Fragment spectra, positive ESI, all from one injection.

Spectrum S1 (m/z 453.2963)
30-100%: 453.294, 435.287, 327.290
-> C22H46O7P+; most likely C22H45O7P as [M+H]+. No structure assigned. This scan alone may not settle the call. It comes off at 191 s.
Structure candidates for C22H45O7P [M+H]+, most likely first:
- CCCCCCCCCCCCCCCCC(=O)OCC(O)COP(=O)(OC)OC (in silico) (0.11)
- something else (0.89)
Annotated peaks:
- m/z 453.294 precursor
- m/z 435.287 C22H44O6P+ (H2O lost)
- m/z 327.290 C20H39O3+ (C2H7O4P lost)

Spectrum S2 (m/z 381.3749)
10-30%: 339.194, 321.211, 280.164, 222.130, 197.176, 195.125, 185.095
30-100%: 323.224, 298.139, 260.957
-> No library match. No formula scored well. It comes off at 193 s.

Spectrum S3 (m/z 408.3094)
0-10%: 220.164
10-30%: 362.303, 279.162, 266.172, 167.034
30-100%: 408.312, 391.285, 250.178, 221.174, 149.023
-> C24H42NO4+; most likely C24H38O4 as [M+NH4]+. No structure assigned. It comes off at 193 s.

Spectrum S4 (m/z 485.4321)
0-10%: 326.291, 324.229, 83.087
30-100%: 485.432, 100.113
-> Ion formula probably C28H57N2O4+. It comes off at 197 s.
Annotated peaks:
- m/z 485.432 precursor
- m/z 100.113 C6H14N+
- m/z 83.087 C6H11+

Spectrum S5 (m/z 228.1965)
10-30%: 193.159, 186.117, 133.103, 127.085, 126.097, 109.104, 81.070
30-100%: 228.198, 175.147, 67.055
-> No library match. No formula scored well. Neutral losses: H2O + NH3 to 193.159. By mass alone: 81.070 C6H9+, 67.055 C5H7+. It comes off at 198 s.

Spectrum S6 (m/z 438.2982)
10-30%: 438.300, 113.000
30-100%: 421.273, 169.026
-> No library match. Tentative formulas, best first: C21H45NO6P+ (81% of fragment height); C26H41NNaO3+ (81% of fragment height). Assuming C21H45NO6P+: peaks explained: 421.273 C21H42O6P+, 169.026 C4H10O5P+, 113.000 CH6O4P+. Neutral losses: NH3 to 421.273. It comes off at 198 s.

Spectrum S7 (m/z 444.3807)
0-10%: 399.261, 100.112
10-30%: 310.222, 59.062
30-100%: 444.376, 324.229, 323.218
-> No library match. No formula scored well. By mass alone: 100.112 C6H14N+, 59.062 C2H7N2+. It comes off at 198 s.

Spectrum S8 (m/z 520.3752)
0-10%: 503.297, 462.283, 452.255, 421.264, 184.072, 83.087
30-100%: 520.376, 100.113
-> Ion formula probably C27H55NO6P+. This scan alone may not settle the call. It comes off at 200 s.
Annotated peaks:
- m/z 520.376 precursor
- m/z 100.113 C6H14N+

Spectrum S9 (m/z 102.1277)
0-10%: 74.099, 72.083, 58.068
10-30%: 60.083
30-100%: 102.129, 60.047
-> Ion formula probably C6H16N+. It comes off at 200 s.

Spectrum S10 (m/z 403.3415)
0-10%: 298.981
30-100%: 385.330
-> [M+H]+ of C23H46O5; a weak lead is [3-hydroxy-2,2-bis(hydroxymethyl)propyl] octadecanoate, CCCCCCCCCCCCCCCCCC(=O)OCC(CO)(CO)CO or something close to it. Likely class: Fatty Acyls. It comes off at 204 s.
Structure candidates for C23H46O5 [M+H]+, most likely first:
- [3-hydroxy-2,2-bis(hydroxymethyl)propyl] octadecanoate, CCCCCCCCCCCCCCCCCC(=O)OCC(CO)(CO)CO (0.22)
- CC(CCC(C(=O)OCC(CO)(CO)CO)C(C)CC(C)(C)C)CC(C)(C)C (0.06)
- something else (0.72)
Annotated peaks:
- m/z 385.330 C23H45O4+ (H2O lost)

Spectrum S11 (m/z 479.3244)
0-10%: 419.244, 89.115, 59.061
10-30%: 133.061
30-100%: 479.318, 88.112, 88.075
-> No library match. No formula scored well. By mass alone: 88.112 C5H14N+, 88.075 C4H10NO+. It comes off at 204 s.

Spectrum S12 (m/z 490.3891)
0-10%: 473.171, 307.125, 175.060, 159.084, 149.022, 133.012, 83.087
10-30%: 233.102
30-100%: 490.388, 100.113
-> Ion formula probably C30H52NO4+. It comes off at 204 s.
Annotated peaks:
- m/z 490.388 precursor
- m/z 100.113 C6H14N+

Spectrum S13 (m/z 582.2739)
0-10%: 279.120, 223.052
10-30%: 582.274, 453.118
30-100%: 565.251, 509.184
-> Ion formula probably C29H46NO7P2+. It comes off at 204 s.
Annotated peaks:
- m/z 582.274 precursor
- m/z 565.251 C29H43O7P2+ (NH3 lost)
- m/z 509.184 C25H35O7P2+ (C4H11N lost)
- m/z 223.052 C11H12O3P+

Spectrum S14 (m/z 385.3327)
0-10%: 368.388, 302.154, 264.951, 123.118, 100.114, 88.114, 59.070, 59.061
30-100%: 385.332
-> Ion formula probably C23H45O4+. This ion alone may not settle the call. It comes off at 206 s.

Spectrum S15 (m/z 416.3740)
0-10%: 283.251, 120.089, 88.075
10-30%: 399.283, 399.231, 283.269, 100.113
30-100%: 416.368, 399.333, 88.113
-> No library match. Tentative formulas, best first: C24H50NO4+ (58% of fragment height). Assuming C24H50NO4+: peaks explained: 100.113 C6H14N+, 88.113 C5H14N+, 88.075 C4H10NO+. It comes off at 206 s.

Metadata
Organism: Homo sapiens
Sample metadata: treatment: rest; clinical group: healthy control; method: reversed-phase LC-MS, positive mode, QTOF; material: plasma
Data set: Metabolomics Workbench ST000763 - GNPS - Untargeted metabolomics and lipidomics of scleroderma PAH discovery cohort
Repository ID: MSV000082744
